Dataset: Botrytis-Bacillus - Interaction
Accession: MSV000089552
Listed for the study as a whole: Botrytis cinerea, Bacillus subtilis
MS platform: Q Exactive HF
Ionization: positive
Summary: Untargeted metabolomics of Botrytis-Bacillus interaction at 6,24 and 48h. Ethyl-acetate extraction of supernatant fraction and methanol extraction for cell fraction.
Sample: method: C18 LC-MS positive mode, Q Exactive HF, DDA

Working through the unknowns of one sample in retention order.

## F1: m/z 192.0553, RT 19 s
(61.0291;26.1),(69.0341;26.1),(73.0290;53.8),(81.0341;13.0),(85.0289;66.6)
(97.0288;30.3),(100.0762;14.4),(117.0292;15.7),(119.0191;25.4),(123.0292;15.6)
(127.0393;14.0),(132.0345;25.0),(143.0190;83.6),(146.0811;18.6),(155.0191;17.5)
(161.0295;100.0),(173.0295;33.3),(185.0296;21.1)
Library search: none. No confident formula. Losses from the precursor: C2H4O2 to 132.0345. Fragments with one fitting formula: 146.0811 C6H12NO3+, 100.0762 C5H10NO+, 97.0288 C5H5O2+, 85.0289 C4H5O2+, 81.0341 C5H5O+, 73.0290 C3H5O2+, 69.0341 C4H5O+.

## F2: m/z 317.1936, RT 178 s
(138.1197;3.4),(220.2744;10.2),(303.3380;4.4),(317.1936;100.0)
Ion formula C14H30NaO6+; adduct and structure open. Another ion of the same compound would help confirm this.

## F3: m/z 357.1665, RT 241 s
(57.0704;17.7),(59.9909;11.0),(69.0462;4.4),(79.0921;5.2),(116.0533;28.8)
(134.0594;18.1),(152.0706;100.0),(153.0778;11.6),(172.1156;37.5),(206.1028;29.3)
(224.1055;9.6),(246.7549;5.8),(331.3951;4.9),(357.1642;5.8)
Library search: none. Candidate ion formulas, none certain: C17H29N2O2S2+ (47% of fragment height). Fragments with one fitting formula: 153.0778 C6H9N4O+, 152.0706 C8H10NO2+, 57.0704 C4H9+.

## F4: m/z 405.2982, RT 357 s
(57.0706;43.8) <C4H9+>,(71.0862;32.9) <C5H11+>,(73.0653;8.2) <C4H9O+>,(74.0968;7.7),(85.1017;18.1) <C6H13+>
(89.0602;100.0),(107.0702;5.9) <C4H11O3+>,(127.0921;4.5),(133.0858;24.9),(377.1636;4.6)
Ion formula probably C23H42NaO4+. Another ion of the same compound would help confirm this.

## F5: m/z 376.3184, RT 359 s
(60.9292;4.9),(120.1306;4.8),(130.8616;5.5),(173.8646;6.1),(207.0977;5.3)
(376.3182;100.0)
Ion formula C22H43NNaO2+; adduct and structure open. Another ion of the same compound would help confirm this.

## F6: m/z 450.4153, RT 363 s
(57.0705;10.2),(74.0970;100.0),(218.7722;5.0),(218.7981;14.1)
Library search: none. No confident formula. Fragments with one fitting formula: 74.0970 C4H12N+, 57.0705 C4H9+.

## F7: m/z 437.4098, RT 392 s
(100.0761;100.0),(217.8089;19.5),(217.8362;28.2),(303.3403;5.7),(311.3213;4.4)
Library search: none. Candidate ion formulas, none certain: C27H53N2O2+ (41% of fragment height). Fragments with one fitting formula: 100.0761 C5H10NO+.
